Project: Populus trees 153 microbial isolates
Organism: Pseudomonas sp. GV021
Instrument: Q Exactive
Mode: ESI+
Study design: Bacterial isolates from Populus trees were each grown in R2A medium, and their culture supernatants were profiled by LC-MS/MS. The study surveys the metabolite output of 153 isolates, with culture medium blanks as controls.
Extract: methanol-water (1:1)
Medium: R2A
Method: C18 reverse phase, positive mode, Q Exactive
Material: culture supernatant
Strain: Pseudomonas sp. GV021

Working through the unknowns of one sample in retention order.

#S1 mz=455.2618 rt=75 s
{110.071, 250} C5H8N3+ | {129.102, 215} | {156.077, 999} C6H10N3O2+ | {158.060, 85} C10H8NO+ | {173.129, 155} C8H17N2O2+ | {175.087, 99} C10H11N2O+ | {201.124, 182} C9H17N2O3+ | {213.124, 55} C10H17N2O3+ | {215.139, 64} C10H19N2O3+ | {237.135, 112} C11H17N4O2+ | {244.129, 71} C10H18N3O4+ | {255.145, 371} C11H19N4O3+ | {262.118, 68} C13H16N3O3+ | {455.262, 185} C20H35N6O6+ (precursor)
ID: Likely formula C20H34N6O6 ([M+H]+, ion C20H35N6O6+). Class: Polypeptides.

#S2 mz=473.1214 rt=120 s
{129.102, 70} | {385.141, 107} C23H22NaO4+ (C2O4 lost) | {401.136, 186} C23H22NaO5+ (C2O3 lost) | {411.121, 999} C24H20NaO5+ (CH2O3 lost) | {412.125, 133} | {427.115, 114} C24H20NaO6+ (CH2O2 lost) | {429.131, 413} C24H22NaO6+ (CO2 lost) | {430.134, 58}
ID: Likely formula C25H22O8 ([M+Na]+, ion C25H22NaO8+).

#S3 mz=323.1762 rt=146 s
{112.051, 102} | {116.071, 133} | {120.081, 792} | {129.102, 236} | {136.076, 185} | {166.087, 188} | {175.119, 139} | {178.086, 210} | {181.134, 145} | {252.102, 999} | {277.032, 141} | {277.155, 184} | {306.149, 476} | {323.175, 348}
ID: Mass differences fit NH3 to 306.149. Ranked ion formulas (unconfirmed): C20H23N2O2+, score 0.67. Under C20H23N2O2+: assigned ions: 306.149 C20H20NO2+, 252.102 C16H14NO2+, 181.134 C10H17N2O+, 178.086 C10H12NO2+, 166.087 C9H12NO2+, 136.076 C8H10NO+, 120.081 C8H10N+, 116.071 C5H10NO2+. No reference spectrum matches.
